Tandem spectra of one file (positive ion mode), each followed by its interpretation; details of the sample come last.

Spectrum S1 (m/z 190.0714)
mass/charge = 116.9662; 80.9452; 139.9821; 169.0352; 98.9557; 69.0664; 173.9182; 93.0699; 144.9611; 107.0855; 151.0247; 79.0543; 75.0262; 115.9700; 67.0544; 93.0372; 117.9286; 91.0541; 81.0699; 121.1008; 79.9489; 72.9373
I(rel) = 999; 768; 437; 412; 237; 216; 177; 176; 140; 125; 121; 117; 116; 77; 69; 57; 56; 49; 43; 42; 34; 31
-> Formula: undetermined. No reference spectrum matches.

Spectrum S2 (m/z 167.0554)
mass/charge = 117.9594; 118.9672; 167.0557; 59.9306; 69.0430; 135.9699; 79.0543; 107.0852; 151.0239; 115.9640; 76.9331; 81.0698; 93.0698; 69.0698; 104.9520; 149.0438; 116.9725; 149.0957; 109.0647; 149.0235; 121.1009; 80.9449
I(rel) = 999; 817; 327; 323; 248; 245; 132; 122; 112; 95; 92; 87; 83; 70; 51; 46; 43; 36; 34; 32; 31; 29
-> Formula: undetermined. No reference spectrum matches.

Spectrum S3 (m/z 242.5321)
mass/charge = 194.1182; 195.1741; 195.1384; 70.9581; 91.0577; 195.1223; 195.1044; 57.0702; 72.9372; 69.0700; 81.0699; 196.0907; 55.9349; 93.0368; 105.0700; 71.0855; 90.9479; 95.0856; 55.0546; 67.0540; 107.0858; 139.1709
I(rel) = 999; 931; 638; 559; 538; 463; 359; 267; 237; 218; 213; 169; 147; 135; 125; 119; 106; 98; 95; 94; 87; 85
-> Formula: undetermined. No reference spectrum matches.

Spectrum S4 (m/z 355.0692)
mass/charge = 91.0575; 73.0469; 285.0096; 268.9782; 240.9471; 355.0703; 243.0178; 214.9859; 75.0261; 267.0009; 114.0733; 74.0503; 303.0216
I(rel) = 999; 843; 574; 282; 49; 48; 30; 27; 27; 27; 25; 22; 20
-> Likely siloxane background ion. Estimated probability 0.95.

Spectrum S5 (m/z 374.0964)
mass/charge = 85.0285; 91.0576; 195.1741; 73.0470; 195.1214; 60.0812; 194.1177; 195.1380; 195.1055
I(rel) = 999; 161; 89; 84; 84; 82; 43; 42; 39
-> Tentative formulas, best first: C15H18F2N3O4S+ 0.55. Top candidate: [M+H]+ of C15H17F2N3O4S. If C15H18F2N3O4S+: fragment formulas: 91.0576 C4H11S+, 85.0285 C4H5O2+, 60.0812 C3H10N+. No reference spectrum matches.

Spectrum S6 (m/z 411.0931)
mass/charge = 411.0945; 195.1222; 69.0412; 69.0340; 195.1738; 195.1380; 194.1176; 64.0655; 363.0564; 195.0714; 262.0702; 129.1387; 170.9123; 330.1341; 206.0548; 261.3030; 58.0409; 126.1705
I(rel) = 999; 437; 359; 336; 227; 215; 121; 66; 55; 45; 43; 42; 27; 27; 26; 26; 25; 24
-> Low-mass fragments fit 129.1387 C7H17N2+, 69.0340 C4H5O+. Formula: undetermined. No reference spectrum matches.

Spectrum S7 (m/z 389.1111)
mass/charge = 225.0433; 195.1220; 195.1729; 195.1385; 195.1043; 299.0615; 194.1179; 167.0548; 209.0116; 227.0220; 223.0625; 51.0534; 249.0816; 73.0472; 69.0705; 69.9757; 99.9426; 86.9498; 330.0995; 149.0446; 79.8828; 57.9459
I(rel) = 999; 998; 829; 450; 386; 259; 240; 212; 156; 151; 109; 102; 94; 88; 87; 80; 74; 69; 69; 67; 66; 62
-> Probably not a sample metabolite as such: magnesium adduct ion, MgC15H25O8S+. Estimated probability 0.54.

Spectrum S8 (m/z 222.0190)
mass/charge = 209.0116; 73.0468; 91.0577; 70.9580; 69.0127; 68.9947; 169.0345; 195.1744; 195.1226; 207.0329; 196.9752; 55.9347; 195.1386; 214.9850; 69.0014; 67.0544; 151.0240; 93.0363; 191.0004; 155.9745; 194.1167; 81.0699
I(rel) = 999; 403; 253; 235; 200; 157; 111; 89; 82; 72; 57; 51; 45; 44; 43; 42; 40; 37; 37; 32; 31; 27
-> Probably not a sample metabolite as such: iron adduct ion, FeC7H10N4O+. Estimated probability 0.60.

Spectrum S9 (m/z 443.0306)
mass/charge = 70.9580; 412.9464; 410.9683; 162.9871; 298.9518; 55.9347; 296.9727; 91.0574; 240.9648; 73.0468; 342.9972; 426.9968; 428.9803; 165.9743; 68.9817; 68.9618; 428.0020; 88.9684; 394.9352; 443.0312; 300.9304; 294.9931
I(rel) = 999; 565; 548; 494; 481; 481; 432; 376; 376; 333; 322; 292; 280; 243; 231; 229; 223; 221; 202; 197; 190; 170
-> Likely inorganic or metal-containing ion. Estimated probability 0.80.

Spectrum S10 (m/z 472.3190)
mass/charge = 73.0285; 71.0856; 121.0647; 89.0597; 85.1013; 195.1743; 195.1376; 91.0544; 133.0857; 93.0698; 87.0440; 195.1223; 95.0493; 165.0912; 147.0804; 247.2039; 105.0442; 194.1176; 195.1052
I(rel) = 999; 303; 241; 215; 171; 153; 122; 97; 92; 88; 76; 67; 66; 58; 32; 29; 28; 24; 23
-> Low-mass fragments fit 121.0647 C8H9O+, 95.0493 C6H7O+, 93.0698 C7H9+, 91.0544 C7H7+, 89.0597 C4H9O2+, 87.0440 C4H7O2+, 85.1013 C6H13+, 73.0285 C3H5O2+, 71.0856 C5H11+. Commonly read as 89.0597 (polyethylene glycol unit), though other structures fit. Formula: undetermined. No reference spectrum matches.

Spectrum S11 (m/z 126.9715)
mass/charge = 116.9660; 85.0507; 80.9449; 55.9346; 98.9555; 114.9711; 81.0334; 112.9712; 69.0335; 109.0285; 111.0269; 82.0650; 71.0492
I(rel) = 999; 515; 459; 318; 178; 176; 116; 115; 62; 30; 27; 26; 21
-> Likely inorganic or metal-containing ion. Estimated probability 0.80.

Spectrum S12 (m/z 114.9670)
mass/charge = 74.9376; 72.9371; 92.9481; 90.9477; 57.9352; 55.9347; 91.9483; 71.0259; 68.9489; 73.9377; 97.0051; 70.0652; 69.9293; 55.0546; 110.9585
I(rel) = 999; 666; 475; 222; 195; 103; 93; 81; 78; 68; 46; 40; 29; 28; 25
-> Likely inorganic or metal-containing ion. Estimated probability 0.80.

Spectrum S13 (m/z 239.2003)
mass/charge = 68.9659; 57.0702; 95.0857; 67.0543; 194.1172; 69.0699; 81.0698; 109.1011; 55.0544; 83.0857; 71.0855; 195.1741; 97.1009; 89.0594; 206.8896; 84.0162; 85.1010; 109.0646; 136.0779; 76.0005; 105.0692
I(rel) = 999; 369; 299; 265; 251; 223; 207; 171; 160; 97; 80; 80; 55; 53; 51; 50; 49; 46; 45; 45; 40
ann = -; C4H9+; C7H11+; C5H7+; -; C5H9+; C6H9+; C8H13+; C4H7+; C6H11+; C5H11+; C13H23O+ loss of C2H4O; C7H13+; -; -; -; C6H13+; C7H9O+; -; -; C8H9+
-> The ion is C15H27O2+. Estimated probability 0.98.
Ranked candidates for C15H26O2 [M+H]+: Geranyl 3-methylbutanoate, CC(C)=CCCC(C)=CCOC(=O)CC(C)C 0.09; Linalyl isovalerate, C=CC(C)(CCC=C(C)C)OC(=O)CC(C)C 0.06; CC(C)=CCCC(C)C1C=CC(C)(O)C(O)C1 0.03; something else 0.82

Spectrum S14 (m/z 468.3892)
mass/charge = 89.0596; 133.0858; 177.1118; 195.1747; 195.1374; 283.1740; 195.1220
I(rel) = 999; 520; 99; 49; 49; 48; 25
ann = -; -; -; C13H23O+; C12H19O2+; C12H27O7+; -
-> Likely formula C24H50O7 ([M+NH4]+, ion C24H54NO7+). Estimated probability 0.88.
Ranked candidates for C24H50O7 [M+NH4]+: Hexaethylene glycol monododecyl ether, CCCCCCCCCCCCOCCOCCOCCOCCOCCOCCO 0.15; CCCCCCCCCCC(C)OCCOCCOCCOCCOCCOCCO (in silico) 0.05; CCCCCCCC(CCCC)OCCOCCOCCOCCOCCOCCO 0.04; something else 0.76

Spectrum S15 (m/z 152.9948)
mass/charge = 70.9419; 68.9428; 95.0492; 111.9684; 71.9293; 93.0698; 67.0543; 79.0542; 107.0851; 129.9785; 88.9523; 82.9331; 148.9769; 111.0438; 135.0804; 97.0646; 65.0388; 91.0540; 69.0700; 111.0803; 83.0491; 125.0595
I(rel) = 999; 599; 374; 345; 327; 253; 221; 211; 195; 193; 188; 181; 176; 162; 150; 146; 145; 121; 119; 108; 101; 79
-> Formula: undetermined. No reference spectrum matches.

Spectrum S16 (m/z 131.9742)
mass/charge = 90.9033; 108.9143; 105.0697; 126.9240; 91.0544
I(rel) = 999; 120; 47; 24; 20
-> Likely inorganic or metal-containing ion. Estimated probability 0.80.

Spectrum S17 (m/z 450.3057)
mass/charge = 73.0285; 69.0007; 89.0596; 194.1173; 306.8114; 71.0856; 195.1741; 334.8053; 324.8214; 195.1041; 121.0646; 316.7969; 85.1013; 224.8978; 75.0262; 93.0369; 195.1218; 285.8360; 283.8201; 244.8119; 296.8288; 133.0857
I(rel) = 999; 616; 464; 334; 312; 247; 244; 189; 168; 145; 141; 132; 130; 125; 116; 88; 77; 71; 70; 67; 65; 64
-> Low-mass fragments fit 89.0596 C4H9O2+, 85.1013 C6H13+, 73.0285 C3H5O2+, 71.0856 C5H11+. Commonly read as 89.0596 (polyethylene glycol unit), though other structures fit. Formula: undetermined. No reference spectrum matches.

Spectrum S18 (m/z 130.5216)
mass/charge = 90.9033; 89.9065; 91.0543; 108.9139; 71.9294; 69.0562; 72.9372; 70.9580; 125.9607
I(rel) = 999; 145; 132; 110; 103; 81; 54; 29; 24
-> Likely inorganic or metal-containing ion. Estimated probability 0.80.

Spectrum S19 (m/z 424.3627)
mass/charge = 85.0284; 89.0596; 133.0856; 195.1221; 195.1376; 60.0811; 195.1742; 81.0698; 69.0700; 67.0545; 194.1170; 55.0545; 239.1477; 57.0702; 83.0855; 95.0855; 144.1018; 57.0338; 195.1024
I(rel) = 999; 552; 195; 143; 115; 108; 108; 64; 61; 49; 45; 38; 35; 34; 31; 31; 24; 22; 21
ann = C4H5O2+; -; -; C8H19O5+; C12H19O2+; -; C13H23O+; C6H9+; C5H9+; C5H7+; -; -; -; -; -; -; -; -; -
-> Ion formula probably C22H50NO6+. The call may need more than this one scan. Estimated probability 0.54.
Ranked candidates for C22H46O6 [M+NH4]+: Laureth-5, CCCCCCCCCCCCOCCOCCOCCOCCOCCO 0.11; CCCCCCCCCCC(C)OCCOCCOCCOCCOCCO 0.09; CCCCCCCCCC(CC)OCCOCCOCCOCCOCCO 0.05; something else 0.75

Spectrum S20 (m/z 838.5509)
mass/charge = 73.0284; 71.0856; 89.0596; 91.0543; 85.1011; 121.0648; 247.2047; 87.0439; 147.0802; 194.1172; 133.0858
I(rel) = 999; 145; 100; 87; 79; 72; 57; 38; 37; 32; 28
ann = C3H5O2+; C5H11+; C4H9O2+; C7H7+; C6H13+; C8H9O+; C17H27O+; -; -; -; -
-> Tentatively CCCCCCCCCc1ccc(OCCOCCOCCOCCOCCOCCOCCOCCOCCOCCOCCOCCOCC(=O)OC)cc1 or a related isomer (C42H76O15, [M+NH4]+). Estimated probability 0.52.
Ranked candidates for C42H76O15 [M+NH4]+: CCCCCCCCCc1ccc(OCCOCCOCCOCCOCCOCCOCCOCCOCCOCCOCCOCCOCCC(=O)O)cc1 0.20; CCCCCCCCCc1ccc(OCCOCCOCCOCCOCCOCCOCCOCCOCCOCCOCCOCCOCCOC=O)cc1 (in silico) 0.13; CCCCCCCCCc1ccc(OCCOCCOCCOCCOCCOCCOCCOCCOCCOCCOCCOCCOCC(=O)OC)cc1 0.05; something else 0.62

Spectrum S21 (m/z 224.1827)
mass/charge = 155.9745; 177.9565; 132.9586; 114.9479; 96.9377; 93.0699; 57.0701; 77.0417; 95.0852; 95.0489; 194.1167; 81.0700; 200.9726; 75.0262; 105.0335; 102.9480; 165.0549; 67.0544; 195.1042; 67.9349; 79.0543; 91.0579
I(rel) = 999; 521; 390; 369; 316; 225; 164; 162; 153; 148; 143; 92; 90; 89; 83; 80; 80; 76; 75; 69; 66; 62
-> Formula: undetermined. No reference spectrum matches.

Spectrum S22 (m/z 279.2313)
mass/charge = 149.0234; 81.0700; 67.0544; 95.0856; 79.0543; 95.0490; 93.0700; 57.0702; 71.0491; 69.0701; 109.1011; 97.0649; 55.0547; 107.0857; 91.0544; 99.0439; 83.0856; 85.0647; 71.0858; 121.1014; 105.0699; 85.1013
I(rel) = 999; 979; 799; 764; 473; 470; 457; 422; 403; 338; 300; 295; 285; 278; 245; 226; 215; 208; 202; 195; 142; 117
ann = -; C6H9+; C5H7+; C7H11+; C6H7+; C6H7O+; C7H9+; C4H9+; C4H7O+; C5H9+; C8H13+; C6H9O+; C4H7+; C8H11+; C7H7+; C5H7O2+; C6H11+; C5H9O+; C5H11+; C9H13+; C8H9+; C6H13+
-> The ion is C18H31O2+. Estimated probability 1.00.
